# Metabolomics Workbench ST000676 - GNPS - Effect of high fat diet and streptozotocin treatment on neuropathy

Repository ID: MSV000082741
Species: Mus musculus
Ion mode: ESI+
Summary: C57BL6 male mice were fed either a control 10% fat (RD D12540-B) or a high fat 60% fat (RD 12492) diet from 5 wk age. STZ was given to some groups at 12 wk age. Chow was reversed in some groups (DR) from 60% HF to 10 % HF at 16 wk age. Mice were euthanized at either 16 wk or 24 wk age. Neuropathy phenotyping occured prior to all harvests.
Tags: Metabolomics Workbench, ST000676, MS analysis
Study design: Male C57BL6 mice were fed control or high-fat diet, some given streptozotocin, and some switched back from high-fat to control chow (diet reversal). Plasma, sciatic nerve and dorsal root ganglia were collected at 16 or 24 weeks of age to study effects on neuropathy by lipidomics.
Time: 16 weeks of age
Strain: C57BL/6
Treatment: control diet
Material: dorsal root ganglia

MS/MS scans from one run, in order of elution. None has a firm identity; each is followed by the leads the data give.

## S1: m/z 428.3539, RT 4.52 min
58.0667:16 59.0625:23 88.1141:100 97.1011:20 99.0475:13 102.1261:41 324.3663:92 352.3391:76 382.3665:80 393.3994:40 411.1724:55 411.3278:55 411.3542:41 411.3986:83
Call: Precursor loses NH3 to 411.3278. Low-mass fragments fit 97.1011 C7H13+. No confident formula. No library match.

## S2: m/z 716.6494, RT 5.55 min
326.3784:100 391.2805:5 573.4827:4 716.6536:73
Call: Tentative formulas, best first: C41H86N3O6+ (86% of fragment height). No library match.

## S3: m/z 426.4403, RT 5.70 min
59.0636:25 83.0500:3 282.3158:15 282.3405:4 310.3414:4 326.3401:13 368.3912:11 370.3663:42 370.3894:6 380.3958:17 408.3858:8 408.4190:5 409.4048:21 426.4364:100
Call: Low-mass fragments fit 83.0500 C5H7O+. No confident formula. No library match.

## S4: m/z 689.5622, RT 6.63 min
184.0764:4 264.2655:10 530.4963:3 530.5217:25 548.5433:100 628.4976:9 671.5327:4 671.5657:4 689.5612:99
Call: Likely inorganic or metal-containing ion.

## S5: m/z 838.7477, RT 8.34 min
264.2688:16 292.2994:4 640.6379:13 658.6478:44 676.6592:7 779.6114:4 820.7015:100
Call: Ion formula probably C51H100NO7+.

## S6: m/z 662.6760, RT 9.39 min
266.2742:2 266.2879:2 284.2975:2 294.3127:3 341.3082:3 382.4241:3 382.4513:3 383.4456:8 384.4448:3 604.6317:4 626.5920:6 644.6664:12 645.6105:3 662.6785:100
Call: Ion formula probably C44H88NO2+.

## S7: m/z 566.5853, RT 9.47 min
282.3104:4 352.3506:1 370.3580:3 370.3748:1 520.5803:34[C36H74N+] 531.5551:1 548.5746:12[C37H74NO+] 549.6024:1 566.5858:100[C37H76NO2+ precursor]
Call: Ion formula probably C37H76NO2+. This scan alone may not settle the call.

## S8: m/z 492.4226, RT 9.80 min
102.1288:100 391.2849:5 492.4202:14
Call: Low-mass fragments fit 102.1288 C6H16N+. Tentative formulas, best first: C27H58NO6+ (59% of fragment height). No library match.

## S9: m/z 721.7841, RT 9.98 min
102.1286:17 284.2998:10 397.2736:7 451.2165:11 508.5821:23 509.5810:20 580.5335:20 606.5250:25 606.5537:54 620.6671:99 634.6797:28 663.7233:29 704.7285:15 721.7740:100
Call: Low-mass fragments fit 102.1286 C6H16N+. No confident formula. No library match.

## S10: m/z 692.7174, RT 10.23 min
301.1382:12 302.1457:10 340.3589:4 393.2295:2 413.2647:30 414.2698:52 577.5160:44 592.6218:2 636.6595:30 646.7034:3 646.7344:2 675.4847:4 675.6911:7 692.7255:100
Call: Precursor loses NH3 to 675.6911, C4H8 to 636.6595. No confident formula. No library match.

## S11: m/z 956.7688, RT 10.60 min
71.0614:11 184.0688:4 565.6522:4 631.5526:7 632.7007:5 660.7029:8[C45H90NO+] 671.5176:11 678.7132:100[C45H92NO2+] 855.7050:6[C61H91O2+] 855.7504:46[C58H97NO3+•] 869.7137:4 869.7448:6 898.7502:5 939.7184:5
Call: Ion formula probably C62H102NO6+.

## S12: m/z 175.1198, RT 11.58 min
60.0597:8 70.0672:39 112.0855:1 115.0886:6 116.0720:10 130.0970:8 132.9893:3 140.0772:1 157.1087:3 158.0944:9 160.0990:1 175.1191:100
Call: Precursor loses NH3 to 158.0944. Low-mass fragments fit 130.0970 C5H12N3O+. No confident formula. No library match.

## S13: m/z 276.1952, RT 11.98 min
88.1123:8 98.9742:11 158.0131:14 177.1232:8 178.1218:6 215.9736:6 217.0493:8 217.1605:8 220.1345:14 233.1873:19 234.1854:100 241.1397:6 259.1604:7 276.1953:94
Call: Precursor loses C2H2O to 234.1854, C4H8 to 220.1345. Low-mass fragments fit 88.1123 C5H14N+. Tentative formulas, best first: C17H26NO2+ (38% of fragment height). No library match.
